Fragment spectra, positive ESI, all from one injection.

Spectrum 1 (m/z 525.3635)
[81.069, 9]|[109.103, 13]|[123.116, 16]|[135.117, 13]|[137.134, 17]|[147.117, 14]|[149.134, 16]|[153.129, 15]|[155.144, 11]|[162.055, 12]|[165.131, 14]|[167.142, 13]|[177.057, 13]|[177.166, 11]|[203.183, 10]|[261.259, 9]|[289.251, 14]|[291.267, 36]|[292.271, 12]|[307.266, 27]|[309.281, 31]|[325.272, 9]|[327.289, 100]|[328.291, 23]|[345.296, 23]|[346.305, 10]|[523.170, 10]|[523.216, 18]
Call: Small ions: 147.117 C11H15+, 137.134 C10H17+, 135.117 C10H15+. No formula scored well. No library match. Retention time: 3.3 min.

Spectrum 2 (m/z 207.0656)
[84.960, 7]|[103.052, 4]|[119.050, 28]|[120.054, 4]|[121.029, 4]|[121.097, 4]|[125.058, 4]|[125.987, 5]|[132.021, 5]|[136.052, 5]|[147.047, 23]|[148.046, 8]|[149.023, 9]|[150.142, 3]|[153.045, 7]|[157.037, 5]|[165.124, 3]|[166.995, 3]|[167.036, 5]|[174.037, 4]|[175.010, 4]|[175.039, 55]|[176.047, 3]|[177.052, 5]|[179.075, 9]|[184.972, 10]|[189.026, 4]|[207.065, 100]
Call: Tentatively Sinapic acid, COc1cc(C=CC(=O)O)cc(OC)c1O (C11H12O5, [M+H-H2O]+). This scan alone may not settle the call. Estimated probability 0.61. Retention time: 3.3 min.
Peak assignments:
- 207.065 C11H11O4+ (precursor)
- 175.039 C10H7O3+ loss of CH4O
- 149.023 C8H5O3+ loss of C3H6O
- 121.029 C7H5O2+ loss of C4H6O2
- 119.050 C8H7O+ loss of C3H4O3
Structure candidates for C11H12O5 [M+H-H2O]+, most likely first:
- 0.61 Sinapic acid, COc1cc(C=CC(=O)O)cc(OC)c1O
- 0.39 something else

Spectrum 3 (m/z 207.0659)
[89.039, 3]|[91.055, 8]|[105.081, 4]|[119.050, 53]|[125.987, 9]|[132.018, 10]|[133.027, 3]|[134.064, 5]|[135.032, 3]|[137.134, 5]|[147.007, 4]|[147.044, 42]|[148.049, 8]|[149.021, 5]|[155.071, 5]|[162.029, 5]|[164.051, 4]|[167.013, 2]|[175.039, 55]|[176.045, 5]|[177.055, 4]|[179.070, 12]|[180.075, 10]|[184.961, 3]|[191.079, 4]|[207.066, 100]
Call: Ion formula C11H11O4+; adduct and structure open. This scan alone may not settle the call. Estimated probability 0.98. Retention time: 3.3 min.
Peak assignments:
- 207.066 C11H11O4+ (precursor)
- 179.070 C10H11O3+ loss of CO
- 177.055 C10H9O3+ loss of CH2O
- 175.039 C10H7O3+ loss of CH4O
- 147.044 C9H7O2+ loss of C2H4O2
- 119.050 C8H7O+ loss of C3H4O3
- 91.055 C7H7+
- 89.039 C7H5+
Structure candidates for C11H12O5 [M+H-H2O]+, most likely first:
- 0.06 Sinapic acid, COc1cc(C=CC(=O)O)cc(OC)c1O
- 0.05 Garjasmin, COC(=O)C1=COC2OCC3(O)C=CC1C23
- 0.89 something else

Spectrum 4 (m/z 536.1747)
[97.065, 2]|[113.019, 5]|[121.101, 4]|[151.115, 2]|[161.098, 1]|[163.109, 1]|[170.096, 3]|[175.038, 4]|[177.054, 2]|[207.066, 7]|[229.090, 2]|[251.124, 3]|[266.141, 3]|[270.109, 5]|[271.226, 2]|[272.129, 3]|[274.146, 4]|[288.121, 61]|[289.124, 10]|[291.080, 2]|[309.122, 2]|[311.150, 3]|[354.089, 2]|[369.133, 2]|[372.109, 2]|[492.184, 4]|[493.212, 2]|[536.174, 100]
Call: Ion formula probably C23H31NNaO12+. This scan alone may not settle the call. Estimated probability 0.69. Retention time: 3.3 min.
Peak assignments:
- 536.174 C23H31NNaO12+ (precursor)
- 492.184 C22H31NNaO10+ loss of CO2
- 311.150 C16H23O6+
- 288.121 C14H19NNaO4+
- 272.129 C16H18NO3+
- 266.141 C14H20NO4+
- 207.066 C11H11O4+
- 175.038 C8H8NaO3+
- 121.101 C9H13+

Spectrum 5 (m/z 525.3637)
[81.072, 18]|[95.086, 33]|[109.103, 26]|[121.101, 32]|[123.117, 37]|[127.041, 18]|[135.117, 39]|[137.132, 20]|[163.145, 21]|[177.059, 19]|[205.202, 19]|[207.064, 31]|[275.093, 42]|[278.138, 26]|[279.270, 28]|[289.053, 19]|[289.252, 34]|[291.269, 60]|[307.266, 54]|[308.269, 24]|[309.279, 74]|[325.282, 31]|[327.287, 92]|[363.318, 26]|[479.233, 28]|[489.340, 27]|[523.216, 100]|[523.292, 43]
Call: Ion formula probably C26H53O10+. Retention time: 3.3 min.

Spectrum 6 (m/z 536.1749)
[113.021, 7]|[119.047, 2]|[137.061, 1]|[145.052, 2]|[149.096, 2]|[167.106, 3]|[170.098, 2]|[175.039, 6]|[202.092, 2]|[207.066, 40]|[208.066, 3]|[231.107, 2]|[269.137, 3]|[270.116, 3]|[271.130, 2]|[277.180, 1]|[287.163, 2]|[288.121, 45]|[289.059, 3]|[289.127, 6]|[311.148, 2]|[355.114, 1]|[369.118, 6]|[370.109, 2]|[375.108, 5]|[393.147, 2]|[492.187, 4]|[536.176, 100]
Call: Ion formula probably C23H31NNaO12+. This scan alone may not settle the call. Estimated probability 0.69. Retention time: 3.3 min.
Peak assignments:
- 536.176 C23H31NNaO12+ (precursor)
- 492.187 C22H31NNaO10+ loss of CO2
- 311.148 C14H24NaO6+
- 288.121 C14H19NNaO4+
- 287.163 C16H24NaO3+
- 269.137 C12H22NaO5+
- 207.066 C11H11O4+
- 175.039 C10H7O3+
- 167.106 C10H15O2+
- 113.021 C3H6NaO3+

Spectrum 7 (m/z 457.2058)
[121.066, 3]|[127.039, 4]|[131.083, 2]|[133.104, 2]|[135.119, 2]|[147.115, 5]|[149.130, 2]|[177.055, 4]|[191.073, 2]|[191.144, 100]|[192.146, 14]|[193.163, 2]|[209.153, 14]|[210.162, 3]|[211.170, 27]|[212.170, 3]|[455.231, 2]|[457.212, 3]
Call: Ion formula probably C22H33O10+. This scan alone may not settle the call. Estimated probability 0.77. Retention time: 3.3 min.
Peak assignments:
- 457.212 C22H33O10+ (precursor)
- 211.170 C13H23O2+
- 191.144 C13H19O+
- 177.055 C10H9O3+

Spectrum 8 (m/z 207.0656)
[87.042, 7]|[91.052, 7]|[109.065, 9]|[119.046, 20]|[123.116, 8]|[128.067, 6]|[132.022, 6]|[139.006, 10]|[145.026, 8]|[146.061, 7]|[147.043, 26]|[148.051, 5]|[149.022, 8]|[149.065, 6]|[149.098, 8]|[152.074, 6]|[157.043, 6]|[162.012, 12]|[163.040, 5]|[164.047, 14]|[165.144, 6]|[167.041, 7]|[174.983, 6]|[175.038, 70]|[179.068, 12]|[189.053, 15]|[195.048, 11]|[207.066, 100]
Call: Ion formula C11H11O4+; adduct and structure open. Retention time: 3.3 min.

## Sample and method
Source: Citrus sinensis
Acquired on: maXis 4G
Preparation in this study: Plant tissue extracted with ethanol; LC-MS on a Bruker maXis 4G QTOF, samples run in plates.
Hlb disease rating: 4
Strain: Temple
Material: Budwood
Genotype: rootstock: Cleopatra Mandarin
Project: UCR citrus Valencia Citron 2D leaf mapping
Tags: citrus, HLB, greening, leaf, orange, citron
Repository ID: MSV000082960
